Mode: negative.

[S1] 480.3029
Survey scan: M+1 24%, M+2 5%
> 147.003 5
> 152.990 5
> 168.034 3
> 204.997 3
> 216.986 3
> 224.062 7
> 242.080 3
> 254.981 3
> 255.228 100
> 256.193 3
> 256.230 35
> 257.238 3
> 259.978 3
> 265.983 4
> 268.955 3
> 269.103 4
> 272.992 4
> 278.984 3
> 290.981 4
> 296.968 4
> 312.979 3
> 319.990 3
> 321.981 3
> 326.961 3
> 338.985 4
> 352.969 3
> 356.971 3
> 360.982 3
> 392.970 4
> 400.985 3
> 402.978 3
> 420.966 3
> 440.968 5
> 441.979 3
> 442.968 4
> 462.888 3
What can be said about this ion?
Ion formula probably C23H47NO7P-. Much of the strong signal is not assigned to this ion. It comes off at 16.0 min. CE 36.

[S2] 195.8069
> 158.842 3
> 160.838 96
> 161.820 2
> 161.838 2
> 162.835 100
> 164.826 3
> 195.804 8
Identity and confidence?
Likely inorganic or metal-containing ion. (p = 0.80). It comes off at 16.4 min. CE 13.2.

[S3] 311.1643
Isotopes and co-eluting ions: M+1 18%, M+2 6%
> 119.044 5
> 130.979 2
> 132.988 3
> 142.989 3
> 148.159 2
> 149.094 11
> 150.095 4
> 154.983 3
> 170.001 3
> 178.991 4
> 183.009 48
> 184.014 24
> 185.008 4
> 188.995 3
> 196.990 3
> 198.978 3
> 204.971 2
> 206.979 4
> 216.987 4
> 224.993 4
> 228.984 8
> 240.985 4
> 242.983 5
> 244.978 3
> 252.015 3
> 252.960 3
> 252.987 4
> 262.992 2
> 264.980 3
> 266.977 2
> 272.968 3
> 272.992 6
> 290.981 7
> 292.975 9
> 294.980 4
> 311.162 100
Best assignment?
Ion formula probably C20H23O3-. A better scan would help confirm this. It comes off at 16.7 min. CE 22.

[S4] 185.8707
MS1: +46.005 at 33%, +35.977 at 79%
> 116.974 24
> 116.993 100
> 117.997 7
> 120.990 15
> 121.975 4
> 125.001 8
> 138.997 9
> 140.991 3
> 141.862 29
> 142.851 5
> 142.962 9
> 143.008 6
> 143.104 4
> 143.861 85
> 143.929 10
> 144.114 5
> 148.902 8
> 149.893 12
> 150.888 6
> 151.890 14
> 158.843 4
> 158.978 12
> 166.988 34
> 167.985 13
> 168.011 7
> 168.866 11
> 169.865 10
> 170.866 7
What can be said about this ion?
Likely inorganic or metal-containing ion. A better scan would help confirm this. (p = 0.78). It comes off at 16.7 min. CE 12.

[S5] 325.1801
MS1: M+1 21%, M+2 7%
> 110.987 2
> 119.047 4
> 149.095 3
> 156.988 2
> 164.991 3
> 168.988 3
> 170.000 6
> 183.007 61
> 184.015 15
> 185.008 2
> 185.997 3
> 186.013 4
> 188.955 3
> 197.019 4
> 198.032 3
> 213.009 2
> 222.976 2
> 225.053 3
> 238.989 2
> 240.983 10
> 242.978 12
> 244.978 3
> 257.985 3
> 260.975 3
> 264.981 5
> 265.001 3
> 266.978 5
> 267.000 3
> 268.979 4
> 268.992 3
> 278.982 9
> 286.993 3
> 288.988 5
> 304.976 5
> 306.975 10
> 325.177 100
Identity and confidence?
Ranked ion formulas (unconfirmed): C21H25O3- (score 0.24, explains 30%). It comes off at 16.7 min. CE 24.

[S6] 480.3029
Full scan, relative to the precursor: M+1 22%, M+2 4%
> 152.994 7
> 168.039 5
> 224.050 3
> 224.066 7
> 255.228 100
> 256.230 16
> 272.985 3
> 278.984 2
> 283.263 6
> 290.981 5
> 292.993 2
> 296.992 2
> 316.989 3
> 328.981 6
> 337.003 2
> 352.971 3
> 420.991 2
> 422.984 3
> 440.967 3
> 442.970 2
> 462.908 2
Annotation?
Ion formula probably C23H47NO7P-. Much of the strong signal is not assigned to this ion. It comes off at 16.8 min. CE 36.

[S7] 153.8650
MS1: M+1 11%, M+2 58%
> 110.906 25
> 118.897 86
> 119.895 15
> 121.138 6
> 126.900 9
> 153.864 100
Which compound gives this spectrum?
Likely inorganic or metal-containing ion. A better scan would help confirm this. (p = 0.78). It comes off at 16.8 min. CE 10.

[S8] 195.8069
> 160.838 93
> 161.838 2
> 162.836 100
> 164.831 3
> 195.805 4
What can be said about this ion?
Likely inorganic or metal-containing ion. (p = 0.80). It comes off at 16.8 min. CE 13.2.

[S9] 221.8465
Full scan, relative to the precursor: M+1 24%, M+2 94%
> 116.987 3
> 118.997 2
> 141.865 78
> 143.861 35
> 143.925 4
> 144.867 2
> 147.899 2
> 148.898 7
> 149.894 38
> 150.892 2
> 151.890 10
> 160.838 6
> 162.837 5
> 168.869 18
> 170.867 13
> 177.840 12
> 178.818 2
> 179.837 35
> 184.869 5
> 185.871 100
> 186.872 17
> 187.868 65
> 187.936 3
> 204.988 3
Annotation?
Likely inorganic or metal-containing ion. (p = 0.80). It comes off at 17.0 min. CE 15.

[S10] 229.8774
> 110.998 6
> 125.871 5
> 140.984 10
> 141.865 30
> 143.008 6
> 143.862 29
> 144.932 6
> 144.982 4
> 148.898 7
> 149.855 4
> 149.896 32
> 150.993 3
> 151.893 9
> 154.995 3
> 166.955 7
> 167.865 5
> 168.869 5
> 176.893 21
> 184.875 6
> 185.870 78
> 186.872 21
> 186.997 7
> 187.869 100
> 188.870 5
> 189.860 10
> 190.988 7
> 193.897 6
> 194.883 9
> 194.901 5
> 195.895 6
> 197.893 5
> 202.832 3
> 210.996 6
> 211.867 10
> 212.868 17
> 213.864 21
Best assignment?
Likely inorganic or metal-containing ion. (p = 0.80). It comes off at 17.0 min. CE 16.

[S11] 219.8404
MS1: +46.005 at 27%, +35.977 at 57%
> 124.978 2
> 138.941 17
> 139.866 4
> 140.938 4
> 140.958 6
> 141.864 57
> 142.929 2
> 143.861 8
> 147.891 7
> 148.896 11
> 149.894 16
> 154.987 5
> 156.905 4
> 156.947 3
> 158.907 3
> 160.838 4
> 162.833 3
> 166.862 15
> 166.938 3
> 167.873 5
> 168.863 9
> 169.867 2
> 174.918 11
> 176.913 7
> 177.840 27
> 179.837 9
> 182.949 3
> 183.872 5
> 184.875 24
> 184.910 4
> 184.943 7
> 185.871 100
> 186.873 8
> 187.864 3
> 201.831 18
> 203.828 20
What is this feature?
Likely inorganic or metal-containing ion. (p = 0.80). It comes off at 17.4 min. CE 15.

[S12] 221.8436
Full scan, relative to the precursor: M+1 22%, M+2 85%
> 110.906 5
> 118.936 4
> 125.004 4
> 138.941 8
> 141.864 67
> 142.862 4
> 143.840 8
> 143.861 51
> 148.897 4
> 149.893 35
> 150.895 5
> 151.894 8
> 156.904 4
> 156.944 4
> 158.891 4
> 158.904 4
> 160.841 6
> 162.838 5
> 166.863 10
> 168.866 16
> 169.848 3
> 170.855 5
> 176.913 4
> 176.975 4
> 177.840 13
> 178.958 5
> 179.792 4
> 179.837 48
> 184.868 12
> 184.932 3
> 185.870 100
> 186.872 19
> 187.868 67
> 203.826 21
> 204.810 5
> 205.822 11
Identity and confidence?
Likely inorganic or metal-containing ion. (p = 0.80). It comes off at 17.4 min. CE 15.

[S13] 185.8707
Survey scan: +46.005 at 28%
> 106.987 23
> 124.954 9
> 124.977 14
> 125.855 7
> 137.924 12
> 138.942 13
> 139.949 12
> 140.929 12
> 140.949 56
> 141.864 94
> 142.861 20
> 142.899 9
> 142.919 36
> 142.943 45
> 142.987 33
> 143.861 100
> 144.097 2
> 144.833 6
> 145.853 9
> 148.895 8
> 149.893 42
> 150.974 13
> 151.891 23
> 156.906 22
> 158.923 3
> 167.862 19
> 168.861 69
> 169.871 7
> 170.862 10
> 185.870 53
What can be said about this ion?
Neutral losses: HCl to 149.893, C2H2O to 143.861. It comes off at 17.4 min. CE 12.

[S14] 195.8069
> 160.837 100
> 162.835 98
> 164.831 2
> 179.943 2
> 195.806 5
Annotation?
Likely inorganic or metal-containing ion. (p = 0.80). It comes off at 18.7 min. CE 13.2.

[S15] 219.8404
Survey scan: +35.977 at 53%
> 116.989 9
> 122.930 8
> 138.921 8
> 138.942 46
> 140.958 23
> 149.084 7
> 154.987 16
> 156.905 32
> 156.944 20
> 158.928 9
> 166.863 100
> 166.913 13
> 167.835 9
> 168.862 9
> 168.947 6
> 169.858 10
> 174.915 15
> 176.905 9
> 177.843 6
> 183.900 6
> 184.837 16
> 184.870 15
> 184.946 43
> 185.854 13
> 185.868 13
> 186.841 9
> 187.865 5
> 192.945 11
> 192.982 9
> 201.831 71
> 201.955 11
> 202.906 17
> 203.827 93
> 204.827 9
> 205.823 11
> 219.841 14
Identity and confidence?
Neutral losses: H2O to 201.831, H2S to 185.854. It comes off at 18.8 min. CE 15.

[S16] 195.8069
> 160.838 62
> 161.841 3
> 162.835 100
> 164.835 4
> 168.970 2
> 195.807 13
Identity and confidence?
Likely inorganic or metal-containing ion. (p = 0.80). It comes off at 19.1 min. CE 13.2.

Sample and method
Sample origin: Homo sapiens
MS platform: Agilent 6550 QTOF
Preparation in this study: Chloroform-methanol (2:1) extraction split into aqueous and organic fractions, reconstituted in methanol-water with reserpine internal standard; HILIC and RPLC on Agilent 6550 Q-TOF, positive and negative ionization.
Method: RPLC negative mode
Material: follicular fluid
Clinical group: unexplained infertility
This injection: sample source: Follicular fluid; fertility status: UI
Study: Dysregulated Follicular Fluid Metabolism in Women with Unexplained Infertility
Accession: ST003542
